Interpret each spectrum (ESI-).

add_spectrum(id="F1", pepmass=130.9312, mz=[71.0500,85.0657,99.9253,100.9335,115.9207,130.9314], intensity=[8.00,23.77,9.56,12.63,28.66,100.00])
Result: Likely inorganic or metal-containing ion. The spectrum may be mixed. Observed at 3.1 min. CE 40.

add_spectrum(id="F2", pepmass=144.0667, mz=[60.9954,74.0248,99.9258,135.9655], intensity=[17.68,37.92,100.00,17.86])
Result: Ion C6H10NO3-, likely [M-H]- of C6H11NO3; structure open. The spectrum may be mixed. Observed at 3.1 min. CE 40.

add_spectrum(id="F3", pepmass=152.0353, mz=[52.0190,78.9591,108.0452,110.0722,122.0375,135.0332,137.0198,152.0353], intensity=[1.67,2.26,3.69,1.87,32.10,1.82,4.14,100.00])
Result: Losses from the precursor: CO2 to 108.0452. Ion C7H6NO3-, likely [M-H]- of C7H7NO3; structure open. Observed at 3.2 min. CE 40.

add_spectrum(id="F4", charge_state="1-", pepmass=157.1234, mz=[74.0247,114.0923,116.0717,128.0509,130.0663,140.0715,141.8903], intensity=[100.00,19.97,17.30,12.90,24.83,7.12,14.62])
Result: No confident formula. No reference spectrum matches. Observed at 3.2 min. CE 40.

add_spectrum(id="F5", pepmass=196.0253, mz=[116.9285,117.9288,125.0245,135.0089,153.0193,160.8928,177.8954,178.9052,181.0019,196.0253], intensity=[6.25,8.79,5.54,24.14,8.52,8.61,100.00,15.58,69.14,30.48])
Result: Peaks explained: 153.0193 C7H5O4-, 125.0245 C6H5O3-. Ion C8H6NO5-, likely [M-H]- of C8H7NO5; structure open. The spectrum may be mixed. Observed at 3.2 min. CE 40.

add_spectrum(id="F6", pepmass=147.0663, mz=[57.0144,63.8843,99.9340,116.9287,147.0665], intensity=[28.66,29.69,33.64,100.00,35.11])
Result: Ion formula C6H11O4-; adduct and structure open. Observed at 3.2 min. CE 40.

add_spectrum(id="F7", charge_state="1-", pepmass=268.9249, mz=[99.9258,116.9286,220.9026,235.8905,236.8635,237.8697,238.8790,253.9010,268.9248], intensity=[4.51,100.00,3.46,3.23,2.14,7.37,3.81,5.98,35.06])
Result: Likely inorganic or metal-containing ion. Observed at 3.2 min. CE 40.

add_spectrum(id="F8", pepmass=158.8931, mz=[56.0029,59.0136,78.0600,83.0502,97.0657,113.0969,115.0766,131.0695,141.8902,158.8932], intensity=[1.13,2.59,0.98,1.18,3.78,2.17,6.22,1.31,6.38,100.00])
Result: No confident formula. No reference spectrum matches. Observed at 3.2 min. CE 40.

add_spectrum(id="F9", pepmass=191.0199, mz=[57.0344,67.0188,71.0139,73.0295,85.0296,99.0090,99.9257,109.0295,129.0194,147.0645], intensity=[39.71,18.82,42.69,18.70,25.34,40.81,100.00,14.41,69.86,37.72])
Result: Ion C6H7O7-, likely [M-H]- of C6H8O7; structure open. Observed at 3.2 min. CE 40.
Chance of each structure for C6H8O7 [M-H]-: Citric acid, O=C(O)CC(O)(CC(=O)O)C(=O)O (0.30); O=C(O)C1(O)C(=O)OC(CO)C1O (0.08); Isocitric acid, O=C(O)CC(C(=O)O)C(O)C(=O)O (0.07); galactaro-1,5-lactone, O=C1OC(C(=O)O)C(O)C(O)C1O (0.06); O=C(O)C(O)C1OC(O)C(=O)C1O (in silico) (0.03); something else (0.46)

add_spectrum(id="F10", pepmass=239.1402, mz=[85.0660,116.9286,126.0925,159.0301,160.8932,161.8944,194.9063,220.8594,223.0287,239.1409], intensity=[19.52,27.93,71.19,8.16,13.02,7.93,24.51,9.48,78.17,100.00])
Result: No confident formula. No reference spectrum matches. The spectrum may be mixed. Observed at 3.3 min. CE 40.

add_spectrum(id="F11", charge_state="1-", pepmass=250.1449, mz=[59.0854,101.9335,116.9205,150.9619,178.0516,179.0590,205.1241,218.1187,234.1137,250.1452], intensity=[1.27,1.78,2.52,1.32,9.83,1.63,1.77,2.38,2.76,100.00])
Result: Losses from the precursor: CH4O to 218.1187, CH3NO to 205.1241. Fragment formulas: 234.1137 C13H16NO3-, 218.1187 C13H16NO2-, 205.1241 C13H17O2-, 178.0516 C9H8NO3-. Ion C14H20NO3-, likely [M-H]- of C14H21NO3; structure open. Observed at 3.3 min. CE 40.

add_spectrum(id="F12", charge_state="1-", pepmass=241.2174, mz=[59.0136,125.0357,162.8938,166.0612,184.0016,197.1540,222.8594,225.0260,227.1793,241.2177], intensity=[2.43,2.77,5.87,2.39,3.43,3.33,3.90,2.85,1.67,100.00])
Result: Ion C15H29O2-, likely [M-H]- of C15H30O2; structure open. Observed at 3.3 min. CE 40.

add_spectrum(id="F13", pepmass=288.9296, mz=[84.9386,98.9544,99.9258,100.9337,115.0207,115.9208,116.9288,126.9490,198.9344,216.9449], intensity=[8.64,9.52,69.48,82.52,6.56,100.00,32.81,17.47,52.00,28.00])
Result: Likely inorganic or metal-containing ion. Observed at 3.3 min. CE 40.

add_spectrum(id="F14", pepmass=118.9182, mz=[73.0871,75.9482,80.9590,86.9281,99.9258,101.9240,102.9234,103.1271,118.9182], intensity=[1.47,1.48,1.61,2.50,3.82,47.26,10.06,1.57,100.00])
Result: Likely inorganic or metal-containing ion. The spectrum may be mixed. Observed at 3.3 min. CE 40.

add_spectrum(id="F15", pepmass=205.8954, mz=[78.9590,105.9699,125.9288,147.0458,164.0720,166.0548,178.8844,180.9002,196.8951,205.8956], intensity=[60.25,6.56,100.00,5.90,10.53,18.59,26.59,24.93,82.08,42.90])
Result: Likely inorganic or metal-containing ion. Observed at 3.4 min. CE 40.

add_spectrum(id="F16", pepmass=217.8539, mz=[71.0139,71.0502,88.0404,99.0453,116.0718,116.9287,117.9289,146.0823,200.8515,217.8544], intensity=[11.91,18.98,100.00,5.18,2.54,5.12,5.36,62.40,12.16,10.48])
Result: No confident formula. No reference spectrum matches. The spectrum may be mixed. Observed at 3.4 min. CE 40.

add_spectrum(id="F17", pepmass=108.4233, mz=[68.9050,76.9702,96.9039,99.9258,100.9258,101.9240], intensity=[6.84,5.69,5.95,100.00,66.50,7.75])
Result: Likely inorganic or metal-containing ion. Observed at 3.4 min. CE 40.

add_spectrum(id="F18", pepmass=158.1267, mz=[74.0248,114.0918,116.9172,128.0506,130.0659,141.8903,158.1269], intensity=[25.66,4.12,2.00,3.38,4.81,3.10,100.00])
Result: No confident formula. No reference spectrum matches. Observed at 3.4 min. CE 40.

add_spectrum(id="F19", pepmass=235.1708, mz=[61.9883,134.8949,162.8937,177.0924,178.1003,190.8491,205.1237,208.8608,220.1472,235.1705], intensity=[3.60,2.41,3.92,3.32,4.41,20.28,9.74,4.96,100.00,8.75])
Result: Ranked ion formulas (unconfirmed): C15H23O2- (score 0.75, explains 48%). The first would be C15H24O2 as [M-H]-. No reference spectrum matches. Observed at 3.5 min. CE 40.

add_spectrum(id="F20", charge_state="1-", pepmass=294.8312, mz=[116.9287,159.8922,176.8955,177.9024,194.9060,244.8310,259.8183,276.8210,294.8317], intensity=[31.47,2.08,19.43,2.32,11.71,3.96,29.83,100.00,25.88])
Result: Likely inorganic or metal-containing ion. Observed at 3.5 min. CE 40.

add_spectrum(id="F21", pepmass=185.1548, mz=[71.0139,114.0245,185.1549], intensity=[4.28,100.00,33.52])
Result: Ion formula C11H21O2-; adduct and structure open. Some main peaks are unassigned, so the spectrum may be mixed. Observed at 3.5 min. CE 40.

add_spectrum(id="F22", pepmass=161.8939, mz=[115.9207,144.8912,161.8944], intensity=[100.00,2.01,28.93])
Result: Likely inorganic or metal-containing ion. The spectrum may be mixed. Observed at 3.6 min. CE 40.

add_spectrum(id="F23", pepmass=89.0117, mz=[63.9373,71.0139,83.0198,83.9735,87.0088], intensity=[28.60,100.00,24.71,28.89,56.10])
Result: No confident formula. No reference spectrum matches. The spectrum may be mixed. Observed at 3.7 min. CE 40.

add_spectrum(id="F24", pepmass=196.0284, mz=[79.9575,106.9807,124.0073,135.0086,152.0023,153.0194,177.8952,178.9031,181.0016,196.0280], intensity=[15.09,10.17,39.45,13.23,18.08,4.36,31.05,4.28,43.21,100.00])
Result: Fragment formulas: 152.0023 C3H6NO4S-, 124.0073 C2H6NO3S-, 106.9807 C2H3O3S-. Ion C5H10NO5S-, likely [M-H]- of C5H11NO5S; structure open. Observed at 3.7 min. CE 40.

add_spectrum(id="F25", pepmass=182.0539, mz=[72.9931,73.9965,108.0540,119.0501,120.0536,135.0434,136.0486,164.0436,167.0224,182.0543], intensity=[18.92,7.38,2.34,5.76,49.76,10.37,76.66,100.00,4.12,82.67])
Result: Losses from the precursor: H2O to 164.0436, CH2O2 to 136.0486. No confident formula. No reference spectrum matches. Observed at 3.8 min. CE 40.

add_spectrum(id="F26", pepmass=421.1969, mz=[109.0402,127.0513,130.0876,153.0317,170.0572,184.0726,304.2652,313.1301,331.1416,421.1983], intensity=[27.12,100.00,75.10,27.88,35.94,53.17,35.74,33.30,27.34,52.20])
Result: No confident formula. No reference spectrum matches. Observed at 3.8 min. CE 40.

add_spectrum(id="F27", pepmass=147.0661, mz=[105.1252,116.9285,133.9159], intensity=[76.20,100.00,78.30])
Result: Tentative composition C6H11O4-. Some main peaks are unassigned, so the spectrum may be mixed. Observed at 3.8 min. CE 40.

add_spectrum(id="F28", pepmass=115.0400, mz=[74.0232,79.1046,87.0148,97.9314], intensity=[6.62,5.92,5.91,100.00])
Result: Tentative composition C5H7O3-. The spectrum may be mixed. Observed at 3.9 min. CE 40.

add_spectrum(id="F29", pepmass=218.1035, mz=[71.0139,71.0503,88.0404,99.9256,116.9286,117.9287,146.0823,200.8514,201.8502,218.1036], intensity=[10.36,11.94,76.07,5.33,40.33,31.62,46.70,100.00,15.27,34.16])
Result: [M-H]- of C9H17NO5; best candidate, uncertain: pantothenic acid, CC(C)(CO)C(O)C(=O)NCCC(=O)O. The spectrum may be mixed. Observed at 3.9 min. CE 40.

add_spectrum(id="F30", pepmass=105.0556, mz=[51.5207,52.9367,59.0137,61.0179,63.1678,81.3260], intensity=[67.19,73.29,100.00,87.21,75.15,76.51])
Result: Losses from the precursor: C2H6O to 59.0137. Tentative composition C4H9O3-. Some main peaks are unassigned, so the spectrum may be mixed. The spectrum may be mixed. Observed at 4.0 min. CE 40.

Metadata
Instrument: Thermo Q Exactive HF-X Orbitrap
Preparation in this study: Serum extracted with 10 volumes ice-cold 80% methanol with 13C6-hippuric acid internal standard; HILIC (SeQuant ZIC-pHILIC) LC-MS on Q Exactive HF-X, full MS with polarity switching; pooled QC with data-dependent MS/MS.
Sample metadata: method: negative ion data-dependent MS/MS; run type: pooled QC; material: Blood (serum); chromatography: HILIC; SeQuant ZIC- pHILIC (150 x 2.1mm,5um)
Data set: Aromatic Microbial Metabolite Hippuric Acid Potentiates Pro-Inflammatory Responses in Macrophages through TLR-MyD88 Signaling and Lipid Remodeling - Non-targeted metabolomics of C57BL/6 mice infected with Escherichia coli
